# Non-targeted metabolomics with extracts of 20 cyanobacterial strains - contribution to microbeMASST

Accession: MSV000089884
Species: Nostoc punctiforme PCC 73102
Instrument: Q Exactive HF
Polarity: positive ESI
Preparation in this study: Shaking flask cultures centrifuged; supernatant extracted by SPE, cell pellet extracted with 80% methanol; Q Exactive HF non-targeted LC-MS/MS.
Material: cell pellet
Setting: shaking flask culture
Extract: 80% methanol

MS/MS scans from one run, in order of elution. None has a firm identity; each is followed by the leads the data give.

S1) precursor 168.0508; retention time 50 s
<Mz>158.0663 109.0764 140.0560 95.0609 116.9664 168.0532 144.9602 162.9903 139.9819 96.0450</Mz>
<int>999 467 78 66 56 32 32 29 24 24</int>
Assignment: Formula: undetermined. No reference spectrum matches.

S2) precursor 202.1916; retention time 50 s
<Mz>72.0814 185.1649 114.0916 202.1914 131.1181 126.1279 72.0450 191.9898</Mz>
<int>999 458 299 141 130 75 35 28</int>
<assignment>"C4H10N+ (loss of C6H14N2O)" "C10H21N2O+ (loss of NH3)" "C6H12NO+ (loss of C4H12N2)" "precursor" "C6H15N2O+ (loss of C4H9N)" "C8H16N+ (loss of C2H8N2O)" "" ""</assignment>
Assignment: Tentatively N-[4-(4-aminobutylamino)butyl]acetamide, CC(=O)NCCCCNCCCCN (C10H23N3O, [M+H]+). Likely class: Carboximidic acids and derivatives.
Structure candidates for C10H23N3O [M+H]+, most likely first: N-[4-(4-aminobutylamino)butyl]acetamide, CC(=O)NCCCCNCCCCN, p=60% | something else, p=40%

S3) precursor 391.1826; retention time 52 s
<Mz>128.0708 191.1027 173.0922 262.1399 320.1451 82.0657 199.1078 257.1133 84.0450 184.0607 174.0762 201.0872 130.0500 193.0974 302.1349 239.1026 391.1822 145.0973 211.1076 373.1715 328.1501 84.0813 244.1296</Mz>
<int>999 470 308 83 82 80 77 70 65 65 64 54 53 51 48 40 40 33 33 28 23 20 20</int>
<assignment>"C6H10NO2+" "C7H15N2O4+" "C7H13N2O3+" "C10H20N3O5+ (loss of C5H7NO3)" "" "C5H8N+" "C9H15N2O3+ (loss of C6H12N2O5)" "C11H17N2O5+ (loss of C4H10N2O3)" "C4H6NO+" "C8H10NO4+" "C7H12NO4+" "C8H13N2O4+ (loss of C7H14N2O4)" "C5H8NO3+" "C10H13N2O2+ (loss of C5H14N2O6)" "C12H20N3O6+ (loss of C3H7NO2)" "C11H15N2O4+ (loss of C4H12N2O4)" "precursor" "" "" "" "" "" ""</assignment>
Assignment: [M+H]+ of C15H26N4O8; a weak lead is alanyl-gamma-glutamyl-meso-diaminopimelic acid, CC(N)C(=O)NC(CCC(=O)NC(CCCC(N)C(=O)O)C(=O)O)C(=O)O or something close to it. Likely class: Carboxylic acids and derivatives.
Structure candidates for C15H26N4O8 [M+H]+, most likely first: alanyl-gamma-glutamyl-meso-diaminopimelic acid, CC(N)C(=O)NC(CCC(=O)NC(CCCC(N)C(=O)O)C(=O)O)C(=O)O, p=63% | something else, p=37%
